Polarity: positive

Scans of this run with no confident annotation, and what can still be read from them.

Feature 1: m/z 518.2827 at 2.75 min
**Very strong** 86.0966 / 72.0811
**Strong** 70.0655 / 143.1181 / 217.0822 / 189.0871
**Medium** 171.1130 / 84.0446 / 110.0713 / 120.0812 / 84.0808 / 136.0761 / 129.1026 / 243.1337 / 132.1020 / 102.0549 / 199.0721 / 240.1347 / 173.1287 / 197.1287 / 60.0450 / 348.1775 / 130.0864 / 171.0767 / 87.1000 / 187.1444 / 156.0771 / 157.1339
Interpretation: Likely formula C22H39N5O9 ([M+H]+, ion C22H40N5O9+). This scan alone may not settle the call.
Peak assignments: 348.1775 C14H26N3O7+; 243.1337 C11H19N2O4+; 240.1347 C11H18N3O3+; 217.0822 C8H13N2O5+; 199.0721 C8H11N2O4+; 197.1287 C10H17N2O2+; 189.0871 C7H13N2O4+; 187.1444 C9H19N2O2+; 173.1287 C8H17N2O2+; 171.1130 C8H15N2O2+; 171.0767 C7H11N2O3+; 157.1339 C8H17N2O+; 156.0771 C6H10N3O2+; 143.1181 C7H15N2O+; 136.0761 C8H10NO+; 132.1020 C6H14NO2+; 130.0864 C6H12NO2+; 129.1026 C6H13N2O+; 120.0812 C8H10N+; 110.0713 C5H8N3+; 102.0549 C4H8NO2+; 86.0966 C5H12N+; 84.0808 C5H10N+; 84.0446 C4H6NO+; 72.0811 C4H10N+; 70.0655 C4H8N+; 60.0450 C2H6NO+

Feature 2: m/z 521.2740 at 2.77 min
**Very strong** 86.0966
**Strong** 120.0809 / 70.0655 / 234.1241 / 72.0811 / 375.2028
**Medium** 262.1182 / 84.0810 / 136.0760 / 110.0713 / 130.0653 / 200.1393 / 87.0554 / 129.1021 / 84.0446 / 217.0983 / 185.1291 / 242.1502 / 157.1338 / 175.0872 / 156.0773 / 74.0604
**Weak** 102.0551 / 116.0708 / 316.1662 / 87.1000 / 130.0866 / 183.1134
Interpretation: Best ion formula, uncertain: C24H37N6O7+. This scan alone may not settle the call.
Peak assignments: 375.2028 C19H27N4O4+; 316.1662 C17H22N3O3+; 262.1182 C13H16N3O3+; 242.1502 C11H20N3O3+; 234.1241 C12H16N3O2+; 217.0983 C12H13N2O2+; 200.1393 C9H18N3O2+; 185.1291 C9H17N2O2+; 183.1134 C9H15N2O2+; 175.0872 C10H11N2O+; 157.1338 C8H17N2O+; 156.0773 C6H10N3O2+; 136.0760 C8H10NO+; 130.0866 C6H12NO2+; 130.0653 C9H8N+; 129.1021 C6H13N2O+; 120.0809 C8H10N+; 116.0708 C5H10NO2+; 110.0713 C5H8N3+; 102.0551 C4H8NO2+; 87.0554 C3H7N2O+; 86.0966 C5H12N+; 84.0810 C5H10N+; 84.0446 C4H6NO+; 74.0604 C3H8NO+; 72.0811 C4H10N+; 70.0655 C4H8N+

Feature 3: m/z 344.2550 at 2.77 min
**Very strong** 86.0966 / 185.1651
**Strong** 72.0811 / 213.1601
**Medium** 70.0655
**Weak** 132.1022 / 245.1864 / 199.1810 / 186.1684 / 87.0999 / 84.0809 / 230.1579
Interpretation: [M+H]+ of C17H33N3O4; a weak lead is Val-Leu-Ile, CCC(C)C(NC(=O)C(CC(C)C)NC(=O)C(N)C(C)C)C(=O)O or something close to it.
Peak assignments: 245.1864 C12H25N2O3+ (C5H9NO lost); 213.1601 C11H21N2O2+; 199.1810 C11H23N2O+; 185.1651 C10H21N2O+; 132.1022 C6H14NO2+; 86.0966 C5H12N+; 72.0811 C4H10N+; 70.0655 C4H8N+
Chance of each structure for C17H33N3O4 [M+H]+: Val-Ile-Ile, CCC(C)C(NC(=O)C(NC(=O)C(N)C(C)C)C(C)CC)C(=O)O, p=0.06; Val-Ile-Leu, CCC(C)C(NC(=O)C(N)C(C)C)C(=O)NC(CC(C)C)C(=O)O, p=0.04; Val-Leu-Ile, CCC(C)C(NC(=O)C(CC(C)C)NC(=O)C(N)C(C)C)C(=O)O, p=0.03; none of these, p=0.87

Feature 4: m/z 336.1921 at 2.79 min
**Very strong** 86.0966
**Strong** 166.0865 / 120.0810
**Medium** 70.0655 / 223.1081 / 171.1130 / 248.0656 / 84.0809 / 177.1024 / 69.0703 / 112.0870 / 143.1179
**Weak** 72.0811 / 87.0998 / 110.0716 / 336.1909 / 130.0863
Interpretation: [M+H]+ of C17H25N3O4; a weak lead is Ile-Gly-Phe, CCC(C)C(N)C(=O)NCC(=O)NC(Cc1ccccc1)C(=O)O or something close to it.
Peak assignments: 336.1909 C17H26N3O4+ precursor; 223.1081 C11H15N2O3+; 177.1024 C10H13N2O+; 171.1130 C8H15N2O2+; 166.0865 C9H12NO2+; 143.1179 C7H15N2O+; 120.0810 C8H10N+; 112.0870 C5H10N3+; 86.0966 C5H12N+; 84.0809 C5H10N+; 72.0811 C4H10N+; 70.0655 C4H8N+; 69.0703 C5H9+
Chance of each structure for C17H25N3O4 [M+H]+: Ile-Gly-Phe, CCC(C)C(N)C(=O)NCC(=O)NC(Cc1ccccc1)C(=O)O, p=0.60; Leu-Gly-Phe, CC(C)CC(N)C(=O)NCC(=O)NC(Cc1ccccc1)C(=O)O, p=0.15; none of these, p=0.25

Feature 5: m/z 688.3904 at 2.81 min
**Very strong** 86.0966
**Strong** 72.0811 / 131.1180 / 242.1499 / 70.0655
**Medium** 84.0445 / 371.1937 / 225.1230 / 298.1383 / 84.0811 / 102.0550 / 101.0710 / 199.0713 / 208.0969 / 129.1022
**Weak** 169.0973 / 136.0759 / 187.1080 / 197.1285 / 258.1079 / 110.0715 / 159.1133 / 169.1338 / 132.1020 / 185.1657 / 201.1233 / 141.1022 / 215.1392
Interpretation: Likely formula C30H53N7O11 ([M+H]+, ion C30H54N7O11+).
Peak assignments: 258.1079 C10H16N3O5+; 242.1499 C11H20N3O3+; 225.1230 C11H17N2O3+; 208.0969 C11H14NO3+; 199.0713 C8H11N2O4+; 197.1285 C10H17N2O2+; 187.1080 C8H15N2O3+; 169.0973 C8H13N2O2+; 159.1133 C7H15N2O2+; 136.0759 C8H10NO+; 131.1180 C6H15N2O+; 129.1022 C6H13N2O+; 110.0715 C5H8N3+; 102.0550 C4H8NO2+; 101.0710 C4H9N2O+; 86.0966 C5H12N+; 84.0811 C5H10N+; 84.0445 C4H6NO+; 72.0811 C4H10N+; 70.0655 C4H8N+

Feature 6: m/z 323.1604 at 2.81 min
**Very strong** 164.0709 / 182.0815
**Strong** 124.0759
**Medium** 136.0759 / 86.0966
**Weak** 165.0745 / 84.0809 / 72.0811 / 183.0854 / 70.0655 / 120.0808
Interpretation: Best ion formula, uncertain: C16H23N2O5+.
Peak assignments: 182.0815 C9H12NO3+; 164.0709 C9H10NO2+; 136.0759 C8H10NO+; 124.0759 C7H10NO+; 86.0966 C5H12N+

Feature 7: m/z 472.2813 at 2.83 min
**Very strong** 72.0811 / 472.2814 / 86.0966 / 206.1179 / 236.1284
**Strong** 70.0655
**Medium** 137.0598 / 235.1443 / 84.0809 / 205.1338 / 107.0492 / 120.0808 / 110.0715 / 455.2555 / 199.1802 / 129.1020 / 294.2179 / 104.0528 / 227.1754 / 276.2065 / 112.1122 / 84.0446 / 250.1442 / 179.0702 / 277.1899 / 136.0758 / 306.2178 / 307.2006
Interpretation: Likely formula C26H37N3O5 ([M+H]+, ion C26H38N3O5+). Likely class: Phenols. This scan alone may not settle the call.
Peak assignments: 472.2814 C26H38N3O5+ precursor; 455.2555 C26H35N2O5+ (NH3 lost); 307.2006 C17H27N2O3+; 306.2178 C17H28N3O2+; 294.2179 C16H28N3O2+; 277.1899 C16H25N2O2+; 276.2065 C16H26N3O+; 250.1442 C14H20NO3+; 236.1284 C13H18NO3+; 235.1443 C13H19N2O2+; 227.1754 C12H23N2O2+; 206.1179 C12H16NO2+; 205.1338 C12H17N2O+; 199.1802 C11H23N2O+; 179.0702 C10H11O3+; 137.0598 C8H9O2+; 136.0758 C8H10NO+; 129.1020 C6H13N2O+; 120.0808 C8H10N+; 112.1122 C7H14N+; 110.0715 C5H8N3+; 107.0492 C7H7O+; 86.0966 C5H12N+; 84.0809 C5H10N+; 84.0446 C4H6NO+; 72.0811 C4H10N+; 70.0655 C4H8N+
Chance of each structure for C26H37N3O5 [M+H]+: COc1cc(CCC(=O)NCCCN(CCCCN)C(=O)CCc2ccc(O)cc2)ccc1O (in silico), p=0.11; COc1cc(CCC(=O)N(CCCCN)CCCNC(=O)CCc2ccc(O)cc2)ccc1O (in silico), p=0.04; none of these, p=0.85

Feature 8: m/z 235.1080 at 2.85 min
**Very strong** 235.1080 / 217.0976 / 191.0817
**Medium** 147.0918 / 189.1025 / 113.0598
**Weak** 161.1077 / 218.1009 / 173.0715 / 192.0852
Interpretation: Tentatively 4-(2-hydroxyethyl)-6,7-dimethyl-1H-quinoxaline-2,3-dione, Cc1cc2[nH]c(=O)c(=O)n(CCO)c2cc1C (C12H14N2O3, [M+H]+).
Peak assignments: 235.1080 C12H15N2O3+ precursor; 217.0976 C12H13N2O2+ (H2O lost); 191.0817 C10H11N2O2+ (C2H4O lost); 189.1025 C11H13N2O+ (CH2O2 lost); 173.0715 C10H9N2O+ (C2H6O2 lost); 161.1077 C10H13N2+ (C2H2O3 lost); 147.0918 C9H11N2+ (C3H4O3 lost); 113.0598 C6H9O2+
Chance of each structure for C12H14N2O3 [M+H]+: 4-(2-hydroxyethyl)-6,7-dimethyl-1H-quinoxaline-2,3-dione, Cc1cc2[nH]c(=O)c(=O)n(CCO)c2cc1C, p=0.56; none of these, p=0.44
